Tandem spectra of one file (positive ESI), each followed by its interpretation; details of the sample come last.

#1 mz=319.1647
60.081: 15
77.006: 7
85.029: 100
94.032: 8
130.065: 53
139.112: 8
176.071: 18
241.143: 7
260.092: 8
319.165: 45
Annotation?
Likely C[N+](C)(C)CC(CC(=O)[O-])OC(=O)Cc1c[nH]c2ccccc12 (C17H22N2O4, [M+H]+). Retention time: 2.6 min.
Candidates for C17H22N2O4 [M+H]+, with the chance of each: C[N+](C)(C)CC(CC(=O)[O-])OC(=O)Cc1c[nH]c2ccccc12: 0.72 | other: 0.28

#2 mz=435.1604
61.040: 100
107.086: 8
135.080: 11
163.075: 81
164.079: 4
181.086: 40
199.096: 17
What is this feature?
Low-mass fragments fit 135.080 C9H11O+, 107.086 C8H11+. Ranked ion formulas (unconfirmed): C17H27N2O11+ (score 0.75, explains 100%). The first would be C17H26N2O11 as [M+H]+. Retention time: 2.9 min.

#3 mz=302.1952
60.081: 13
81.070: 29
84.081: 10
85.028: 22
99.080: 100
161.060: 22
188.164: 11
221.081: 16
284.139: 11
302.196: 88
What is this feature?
Best ion formula, uncertain: C15H28NO5+. Retention time: 2.5 min.

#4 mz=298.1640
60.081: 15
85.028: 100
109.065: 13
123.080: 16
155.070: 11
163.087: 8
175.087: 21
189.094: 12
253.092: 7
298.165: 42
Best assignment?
Best ion formula, uncertain: C15H24NO5+. This ion alone may not settle the call. Retention time: 2.8 min.

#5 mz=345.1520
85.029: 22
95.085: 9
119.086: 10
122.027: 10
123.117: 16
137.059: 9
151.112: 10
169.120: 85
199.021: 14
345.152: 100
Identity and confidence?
Neutral losses: C6H8O6 to 169.120. Best ion formula, uncertain: C14H26NaO8+. Retention time: 2.8 min.

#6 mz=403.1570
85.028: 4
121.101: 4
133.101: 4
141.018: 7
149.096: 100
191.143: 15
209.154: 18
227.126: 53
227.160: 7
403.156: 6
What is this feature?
Neutral losses: C6H8O6 to 227.126. Best ion formula, uncertain: C16H28NaO10+. Retention time: 2.9 min.

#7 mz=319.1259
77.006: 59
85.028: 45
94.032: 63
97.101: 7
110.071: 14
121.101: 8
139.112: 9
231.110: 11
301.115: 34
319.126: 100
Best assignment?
Neutral losses: H2O to 301.115. Ion formula C14H20N2NaO5+; adduct and structure open. This scan alone may not settle the call. Retention time: 2.4 min.

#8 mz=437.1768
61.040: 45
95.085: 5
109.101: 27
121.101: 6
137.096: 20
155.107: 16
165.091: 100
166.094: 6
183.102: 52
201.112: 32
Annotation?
Low-mass fragments fit 155.107 C9H15O2+, 137.096 C9H13O+, 109.101 C8H13+. Ranked ion formulas (unconfirmed): C17H29N2O11+ (score 0.64, explains 92%). The first would be C17H28N2O11 as [M+H]+. Retention time: 2.9 min.

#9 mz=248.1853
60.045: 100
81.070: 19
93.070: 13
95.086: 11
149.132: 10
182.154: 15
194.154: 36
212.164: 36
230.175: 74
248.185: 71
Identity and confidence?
Neutral losses: H2O to 230.175, 2 H2O to 212.164, 3 H2O to 194.154. A weak lead: SPB 12:1;O4, C12H25NO4, [M+H]+. Retention time: 2.5 min.

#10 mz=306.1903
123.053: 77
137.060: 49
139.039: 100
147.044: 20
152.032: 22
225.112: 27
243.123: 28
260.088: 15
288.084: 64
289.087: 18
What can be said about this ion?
Best ion formula, uncertain: C14H28NO6+. This ion alone may not settle the call. Retention time: 2.6 min.

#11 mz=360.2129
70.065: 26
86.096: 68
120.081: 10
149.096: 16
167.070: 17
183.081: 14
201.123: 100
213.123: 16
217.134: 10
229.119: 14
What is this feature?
[M+H]+ of C16H29N3O6; a weak lead is Asp-Ile-Ile, CCC(C)C(NC(=O)C(NC(=O)C(N)CC(=O)O)C(C)CC)C(=O)O or something close to it. Retention time: 2.8 min.

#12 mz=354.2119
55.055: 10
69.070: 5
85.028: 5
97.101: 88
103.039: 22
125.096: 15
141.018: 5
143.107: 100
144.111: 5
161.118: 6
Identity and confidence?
Best ion formula, uncertain: C15H32NO8+. Retention time: 2.7 min.

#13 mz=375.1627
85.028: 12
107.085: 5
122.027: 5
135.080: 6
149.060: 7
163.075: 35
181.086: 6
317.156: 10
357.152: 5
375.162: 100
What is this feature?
Neutral losses: H2O to 357.152. Ion C15H28NaO9+, likely [M+Na]+ of C15H28O9; structure open. This ion alone may not settle the call. Retention time: 2.9 min.

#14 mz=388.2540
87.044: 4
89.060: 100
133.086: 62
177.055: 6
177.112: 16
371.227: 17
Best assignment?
Neutral losses: NH3 to 371.227. Likely Octaethylene glycol, OCCOCCOCCOCCOCCOCCOCCOCCO (C16H34O9, [M+NH4]+). Retention time: 2.4 min.
Candidates for C16H34O9 [M+NH4]+, with the chance of each: Octaethylene glycol, OCCOCCOCCOCCOCCOCCOCCOCCO: 0.90 | other: 0.10

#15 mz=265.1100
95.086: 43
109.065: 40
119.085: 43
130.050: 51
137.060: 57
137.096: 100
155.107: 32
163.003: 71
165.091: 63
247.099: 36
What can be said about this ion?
Neutral losses: H2O to 247.099. Low-mass fragments fit 137.096 C9H13O+, 119.085 C9H11+, 95.086 C7H11+. Retention time: 2.6 min.

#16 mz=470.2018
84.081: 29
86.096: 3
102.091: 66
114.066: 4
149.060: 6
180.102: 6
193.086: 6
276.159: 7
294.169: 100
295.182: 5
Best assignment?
Neutral losses: C6H8O6 to 294.169. Best ion formula, uncertain: C22H32NO10+. Retention time: 2.8 min.

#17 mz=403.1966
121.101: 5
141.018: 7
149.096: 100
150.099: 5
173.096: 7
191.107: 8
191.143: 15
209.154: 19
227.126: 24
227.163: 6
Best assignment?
Ion C19H31O9+, likely [M+H]+ of C19H30O9; structure open. Retention time: 2.9 min.

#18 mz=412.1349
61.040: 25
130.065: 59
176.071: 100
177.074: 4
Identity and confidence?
Low-mass fragments fit 130.065 C9H8N+. Ranked ion formulas (unconfirmed): C17H22N3O9+ (score 0.88, explains 100%). The first would be C17H21N3O9 as [M+H]+. Retention time: 2.5 min.

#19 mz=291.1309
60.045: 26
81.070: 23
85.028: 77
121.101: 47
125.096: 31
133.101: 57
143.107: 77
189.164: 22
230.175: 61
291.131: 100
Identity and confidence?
Ion C13H20N2NaO4+, likely [M+Na]+ of C13H20N2O4; structure open. This scan alone may not settle the call. Retention time: 2.7 min.

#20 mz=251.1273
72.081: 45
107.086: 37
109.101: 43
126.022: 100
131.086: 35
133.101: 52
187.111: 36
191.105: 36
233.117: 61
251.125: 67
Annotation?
Neutral losses: H2O to 233.117, C2H4O2 to 191.105, CH2O2 + H2O to 187.111. Low-mass fragments fit 133.101 C10H13+, 109.101 C8H13+, 72.081 C4H10N+. Retention time: 2.7 min.

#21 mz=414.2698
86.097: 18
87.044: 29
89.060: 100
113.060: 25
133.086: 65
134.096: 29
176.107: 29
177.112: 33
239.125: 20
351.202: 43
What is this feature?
Best ion formula, uncertain: C18H40NO9+. This ion alone may not settle the call. Retention time: 2.7 min.

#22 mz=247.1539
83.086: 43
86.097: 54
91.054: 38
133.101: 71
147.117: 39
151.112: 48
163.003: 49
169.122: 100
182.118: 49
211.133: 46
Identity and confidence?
Neutral losses: 2 H2O to 211.133. Low-mass fragments fit 169.122 C10H17O2+, 86.097 C5H12N+, 83.086 C6H11+. Retention time: 2.6 min.

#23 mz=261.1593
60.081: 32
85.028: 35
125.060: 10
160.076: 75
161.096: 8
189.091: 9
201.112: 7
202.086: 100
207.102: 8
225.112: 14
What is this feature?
Neutral losses: C3H9N to 202.086. Likely COC(=O)C(Cc1c[nH]c2ccccc12)[N+](C)(C)C (C15H21N2O2, [M]+). Retention time: 2.5 min.
Candidates for C15H21N2O2 [M]+, with the chance of each: COC(=O)C(Cc1c[nH]c2ccccc12)[N+](C)(C)C: 0.72 | other: 0.28

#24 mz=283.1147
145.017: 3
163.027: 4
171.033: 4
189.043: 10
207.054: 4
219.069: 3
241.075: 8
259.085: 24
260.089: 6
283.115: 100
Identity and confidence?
Unassigned. Retention time: 2.5 min.

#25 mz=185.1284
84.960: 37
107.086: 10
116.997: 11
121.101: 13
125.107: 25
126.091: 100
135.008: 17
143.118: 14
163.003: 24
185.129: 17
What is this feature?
Neutral losses: C2H2O to 143.118, C2H4O2 to 125.107. Ion C9H17N2O2+, likely [M+H]+ of C9H16N2O2; structure open. Retention time: 2.7 min.
Candidates for C9H16N2O2 [M+H]+, with the chance of each: N-[3-(2-oxopyrrolidin-1-yl)propyl]acetamide, CC(=O)NCCCN1CCCC1=O: 0.46 | other: 0.54

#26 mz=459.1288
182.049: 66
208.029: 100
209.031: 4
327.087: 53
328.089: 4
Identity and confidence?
Neutral losses: C5H8O4 to 327.087. Likely CSc1nc(NC(=O)NC(C(=O)O)C(C)O)c2ncn(C3OC(CO)C(O)C3O)c2n1 (C16H22N6O8S, [M+H]+). Retention time: 2.5 min.
Candidates for C16H22N6O8S [M+H]+, with the chance of each: CSc1nc(NC(=O)NC(C(=O)O)C(C)O)c2ncn(C3OC(CO)C(O)C3O)c2n1: 0.74 | other: 0.26

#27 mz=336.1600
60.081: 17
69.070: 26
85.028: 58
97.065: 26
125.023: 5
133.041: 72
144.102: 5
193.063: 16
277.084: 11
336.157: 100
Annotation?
Low-mass fragments fit 97.065 C6H9O+, 85.028 C4H5O2+, 69.070 C5H9+. Retention time: 2.7 min.

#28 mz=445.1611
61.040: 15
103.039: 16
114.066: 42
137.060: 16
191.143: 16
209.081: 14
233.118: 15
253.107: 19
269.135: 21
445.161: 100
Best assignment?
Best ion formula, uncertain: C17H30N2NaO8S+. This ion alone may not settle the call. Retention time: 2.4 min.

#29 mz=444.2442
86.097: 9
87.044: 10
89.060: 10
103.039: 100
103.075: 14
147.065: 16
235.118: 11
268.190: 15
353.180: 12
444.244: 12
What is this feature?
Neutral losses: C3H9NO2 to 353.180. Best ion formula, uncertain: C18H38NO11+. Retention time: 2.5 min.
Candidates for C18H34O11 [M+NH4]+, with the chance of each: CCOC(=O)COCCOCCOCCOCCOCCOCCOCC(=O)O (in silico): 0.13 | other: 0.87

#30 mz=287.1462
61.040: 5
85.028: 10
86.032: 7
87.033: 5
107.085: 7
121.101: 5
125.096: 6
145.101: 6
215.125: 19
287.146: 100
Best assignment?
Ion C12H24NaO6+, likely [M+Na]+ of C12H24O6; structure open. This scan alone may not settle the call. Retention time: 2.9 min.
Candidates for C12H24O6 [M+Na]+, with the chance of each: 3-[2-[2-(2-propoxyethoxy)ethoxy]ethoxy]propanoic acid, CCCOCCOCCOCCOCCC(=O)O: 0.09 | 2-hexoxy-6-(hydroxymethyl)oxane-3,4,5-triol, CCCCCCOC1OC(CO)C(O)C(O)C1O: 0.03 | other: 0.88

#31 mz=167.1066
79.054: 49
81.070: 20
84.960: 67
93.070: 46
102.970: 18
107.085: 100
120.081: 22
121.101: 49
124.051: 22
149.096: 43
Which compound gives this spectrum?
Neutral losses: H2O to 149.096, CH2O2 to 121.101, C2H4O2 to 107.085. Low-mass fragments fit 121.101 C9H13+, 107.085 C8H11+, 79.054 C6H7+. Retention time: 2.8 min.

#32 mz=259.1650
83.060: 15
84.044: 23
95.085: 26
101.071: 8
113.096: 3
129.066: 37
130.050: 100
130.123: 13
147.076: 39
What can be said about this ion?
Neutral losses: C5H7NO3 to 130.123. [M+H]+ of C12H22N2O4; a weak lead is 4-methylhexanoylglutamine, CCC(C)CCC(=O)NC(CCC(N)=O)C(=O)O or something close to it. Class: Carboxylic acids and derivatives. Retention time: 2.9 min.
Candidates for C12H22N2O4 [M+H]+, with the chance of each: Gln-C7:0, CCCCCCC(=O)NC(CCC(N)=O)C(=O)O: 0.30 | 4-methylhexanoylglutamine, CCC(C)CCC(=O)NC(CCC(N)=O)C(=O)O: 0.14 | CC(C)CCCC(=O)NC(CCC(N)=O)C(=O)O (in silico): 0.04 | other: 0.52

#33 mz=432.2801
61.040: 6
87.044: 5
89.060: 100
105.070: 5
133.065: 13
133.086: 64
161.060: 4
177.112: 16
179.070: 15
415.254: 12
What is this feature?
Neutral losses: NH3 to 415.254. Likely Nonaethylene glycol, OCCOCCOCCOCCOCCOCCOCCOCCOCCO (C18H38O10, [M+NH4]+). Class: Organooxygen compounds. Retention time: 2.6 min.
Candidates for C18H38O10 [M+NH4]+, with the chance of each: Nonaethylene glycol, OCCOCCOCCOCCOCCOCCOCCOCCOCCO: 0.76 | other: 0.24

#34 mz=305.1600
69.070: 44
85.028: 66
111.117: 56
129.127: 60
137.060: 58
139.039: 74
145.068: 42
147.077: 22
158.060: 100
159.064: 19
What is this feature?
Neutral losses: C6H8O6 to 129.127. Low-mass fragments fit 129.127 C8H17O+, 111.117 C8H15+, 85.028 C4H5O2+. Ranked ion formulas (unconfirmed): C15H21N4O3+ (score 0.46, explains 91%). Retention time: 2.8 min.

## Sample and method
Species: Homo sapiens
Instrument: Q Exactive
Preparation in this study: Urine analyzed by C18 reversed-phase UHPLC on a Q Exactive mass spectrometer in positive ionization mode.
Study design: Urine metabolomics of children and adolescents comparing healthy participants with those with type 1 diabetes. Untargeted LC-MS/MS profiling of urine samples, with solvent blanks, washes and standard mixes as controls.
Clinical group: healthy
Method: C18 RP-UHPLC positive mode, Q Exactive
Material: urine
Project: SEED Grants - - Urine
Keywords: GNPS, Urine, SEED Grants, Metabolomics
